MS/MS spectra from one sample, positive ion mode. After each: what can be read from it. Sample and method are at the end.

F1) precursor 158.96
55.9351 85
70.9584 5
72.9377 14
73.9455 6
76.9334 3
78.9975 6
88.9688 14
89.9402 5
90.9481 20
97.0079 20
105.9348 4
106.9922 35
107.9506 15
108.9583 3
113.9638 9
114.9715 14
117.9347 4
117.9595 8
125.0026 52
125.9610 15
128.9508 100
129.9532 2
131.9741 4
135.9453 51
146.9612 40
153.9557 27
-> Likely inorganic or metal-containing ion. Retention 113 s.

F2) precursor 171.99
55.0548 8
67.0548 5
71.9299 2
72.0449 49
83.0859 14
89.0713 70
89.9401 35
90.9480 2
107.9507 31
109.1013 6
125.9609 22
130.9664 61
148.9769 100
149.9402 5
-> Likely inorganic or metal-containing ion. Retention 113 s.

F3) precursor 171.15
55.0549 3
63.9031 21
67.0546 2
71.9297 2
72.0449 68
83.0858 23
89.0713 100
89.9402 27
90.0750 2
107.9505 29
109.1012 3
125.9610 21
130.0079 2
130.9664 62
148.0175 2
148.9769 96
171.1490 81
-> Low-mass fragments fit 89.0713 C3H9N2O+, 83.0858 C6H11+, 72.0449 C3H6NO+. No confident formula. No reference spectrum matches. Retention 114 s.

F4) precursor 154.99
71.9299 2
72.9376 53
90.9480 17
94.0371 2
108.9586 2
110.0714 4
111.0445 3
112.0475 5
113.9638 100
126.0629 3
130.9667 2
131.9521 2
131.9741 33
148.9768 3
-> Likely inorganic or metal-containing ion. Retention 114 s.

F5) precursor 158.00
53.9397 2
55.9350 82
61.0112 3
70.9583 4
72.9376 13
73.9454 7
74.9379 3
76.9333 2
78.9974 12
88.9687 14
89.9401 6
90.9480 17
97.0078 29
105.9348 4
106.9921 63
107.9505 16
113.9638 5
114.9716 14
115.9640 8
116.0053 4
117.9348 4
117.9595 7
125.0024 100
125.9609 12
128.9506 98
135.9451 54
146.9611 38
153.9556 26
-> Likely inorganic or metal-containing ion. Retention 114 s.

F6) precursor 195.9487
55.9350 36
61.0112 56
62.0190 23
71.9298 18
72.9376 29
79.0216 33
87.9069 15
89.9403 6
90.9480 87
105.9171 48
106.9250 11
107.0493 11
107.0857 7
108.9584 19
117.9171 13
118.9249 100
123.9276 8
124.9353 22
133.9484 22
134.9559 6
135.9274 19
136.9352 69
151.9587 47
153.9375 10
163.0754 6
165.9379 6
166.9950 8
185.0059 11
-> Likely inorganic or metal-containing ion. Retention 115 s.

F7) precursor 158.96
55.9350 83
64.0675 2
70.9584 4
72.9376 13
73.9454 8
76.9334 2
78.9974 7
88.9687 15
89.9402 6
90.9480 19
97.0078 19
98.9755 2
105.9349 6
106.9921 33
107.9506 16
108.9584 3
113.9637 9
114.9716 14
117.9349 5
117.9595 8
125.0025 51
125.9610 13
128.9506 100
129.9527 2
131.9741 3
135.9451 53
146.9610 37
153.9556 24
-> Likely inorganic or metal-containing ion. Retention 117 s.

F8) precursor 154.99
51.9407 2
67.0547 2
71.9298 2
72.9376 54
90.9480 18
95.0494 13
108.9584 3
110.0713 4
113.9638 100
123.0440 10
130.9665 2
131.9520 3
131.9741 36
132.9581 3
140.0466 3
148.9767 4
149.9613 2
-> Likely inorganic or metal-containing ion. Retention 117 s.

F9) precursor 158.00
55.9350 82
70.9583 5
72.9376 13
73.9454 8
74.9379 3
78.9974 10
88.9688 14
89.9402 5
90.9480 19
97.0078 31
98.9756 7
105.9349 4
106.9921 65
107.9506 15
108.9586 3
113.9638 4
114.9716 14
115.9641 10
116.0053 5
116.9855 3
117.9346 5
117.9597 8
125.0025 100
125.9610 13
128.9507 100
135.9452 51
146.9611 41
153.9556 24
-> Likely inorganic or metal-containing ion. Retention 118 s.

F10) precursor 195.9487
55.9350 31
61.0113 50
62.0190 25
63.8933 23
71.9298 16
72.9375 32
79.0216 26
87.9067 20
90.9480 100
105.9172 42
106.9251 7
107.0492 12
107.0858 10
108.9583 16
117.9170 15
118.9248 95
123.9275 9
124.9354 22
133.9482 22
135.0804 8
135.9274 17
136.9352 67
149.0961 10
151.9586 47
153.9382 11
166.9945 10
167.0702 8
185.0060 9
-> Likely inorganic or metal-containing ion. Retention 118 s.

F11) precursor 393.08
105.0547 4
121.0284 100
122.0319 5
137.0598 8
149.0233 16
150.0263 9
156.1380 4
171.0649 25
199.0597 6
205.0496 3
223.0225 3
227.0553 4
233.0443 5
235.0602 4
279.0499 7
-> No confident formula. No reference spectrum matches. Retention 119 s.

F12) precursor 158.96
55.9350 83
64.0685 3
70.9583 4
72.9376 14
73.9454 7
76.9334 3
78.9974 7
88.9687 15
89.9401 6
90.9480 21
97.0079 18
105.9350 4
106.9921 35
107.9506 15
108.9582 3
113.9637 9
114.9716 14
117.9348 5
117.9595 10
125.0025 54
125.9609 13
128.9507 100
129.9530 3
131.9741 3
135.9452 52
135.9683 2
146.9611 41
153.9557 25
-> Likely inorganic or metal-containing ion. Retention 121 s.

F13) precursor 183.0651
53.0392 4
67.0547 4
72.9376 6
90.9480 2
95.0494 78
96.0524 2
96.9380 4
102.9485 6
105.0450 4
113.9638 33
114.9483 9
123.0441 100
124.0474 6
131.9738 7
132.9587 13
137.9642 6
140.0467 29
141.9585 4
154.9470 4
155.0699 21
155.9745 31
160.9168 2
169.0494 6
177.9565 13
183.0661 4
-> Low-mass fragments fit 123.0441 C7H7O2+, 95.0494 C6H7O+. No confident formula. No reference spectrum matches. Retention 121 s.

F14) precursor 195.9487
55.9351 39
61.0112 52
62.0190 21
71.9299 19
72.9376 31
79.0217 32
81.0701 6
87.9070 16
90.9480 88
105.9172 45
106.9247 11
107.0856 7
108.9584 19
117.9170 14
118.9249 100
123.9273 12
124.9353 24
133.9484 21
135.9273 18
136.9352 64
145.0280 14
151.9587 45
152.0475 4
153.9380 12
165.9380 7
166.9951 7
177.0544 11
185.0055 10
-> Likely inorganic or metal-containing ion. Retention 122 s.

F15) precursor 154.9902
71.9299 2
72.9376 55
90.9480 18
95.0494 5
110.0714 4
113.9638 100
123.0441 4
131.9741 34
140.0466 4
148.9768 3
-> Likely inorganic or metal-containing ion. Retention 122 s.

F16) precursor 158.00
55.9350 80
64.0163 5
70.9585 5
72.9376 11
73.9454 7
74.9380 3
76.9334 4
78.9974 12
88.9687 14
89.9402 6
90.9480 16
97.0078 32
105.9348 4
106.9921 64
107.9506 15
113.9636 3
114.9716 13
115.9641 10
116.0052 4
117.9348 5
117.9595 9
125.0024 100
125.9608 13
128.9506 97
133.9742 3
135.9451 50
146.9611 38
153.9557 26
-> Likely inorganic or metal-containing ion. Retention 123 s.

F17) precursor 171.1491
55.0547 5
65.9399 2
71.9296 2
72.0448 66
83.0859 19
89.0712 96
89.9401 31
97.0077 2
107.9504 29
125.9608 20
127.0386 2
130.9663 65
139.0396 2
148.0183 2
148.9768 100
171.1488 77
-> Low-mass fragments fit 89.0712 C3H9N2O+, 83.0859 C6H11+, 72.0448 C3H6NO+, 55.0547 C4H7+. No confident formula. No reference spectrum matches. Retention 123 s.

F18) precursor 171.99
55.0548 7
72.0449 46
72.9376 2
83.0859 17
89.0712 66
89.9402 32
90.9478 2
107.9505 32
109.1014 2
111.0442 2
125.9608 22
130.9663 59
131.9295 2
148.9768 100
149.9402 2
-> Likely inorganic or metal-containing ion. Retention 123 s.

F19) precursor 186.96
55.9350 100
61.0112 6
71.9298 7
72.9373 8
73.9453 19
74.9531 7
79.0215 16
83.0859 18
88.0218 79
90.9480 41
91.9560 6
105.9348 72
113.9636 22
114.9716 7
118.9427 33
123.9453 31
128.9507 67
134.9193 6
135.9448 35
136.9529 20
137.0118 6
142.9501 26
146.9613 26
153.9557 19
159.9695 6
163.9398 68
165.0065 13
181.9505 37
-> Likely inorganic or metal-containing ion. Retention 123 s.

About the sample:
Sample origin: Euphorbiaceae
MS platform: Q-Exactive Plus
Preparation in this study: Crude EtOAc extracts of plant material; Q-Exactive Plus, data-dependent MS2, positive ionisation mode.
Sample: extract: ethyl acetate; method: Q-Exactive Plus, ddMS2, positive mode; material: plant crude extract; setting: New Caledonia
Data set: New Caledonian Euphorbiaceae part1
Keywords: euphorbiaceae, new-caledonia
Repository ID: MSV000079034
